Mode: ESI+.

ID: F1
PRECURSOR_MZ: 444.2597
m=101.0597 i=13 = C5H9O2+
m=111.0441 i=36 = C6H7O2+
m=129.0547 i=55
m=131.0493 i=20 = C9H7O+
m=147.0651 i=29
m=163.0754 i=68 = C10H11O2+
m=183.1015 i=21 = C10H15O3+
m=201.1122 i=100 = C10H17O4+
m=329.1616 i=15 = C19H23NO4+•
m=401.2200 i=27
Assignment: Tentative composition C22H38NO8+. Retention time: 690 s.

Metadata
Source given for the study: environmental samples
Acquired on: Q Exactive
Study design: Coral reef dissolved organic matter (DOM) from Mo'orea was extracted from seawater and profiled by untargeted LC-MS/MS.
Setting: coral reef, Mo'orea
Method: Q Exactive LC-MS/MS, PPL extract
Material: seawater DOM (PPL extract)
Data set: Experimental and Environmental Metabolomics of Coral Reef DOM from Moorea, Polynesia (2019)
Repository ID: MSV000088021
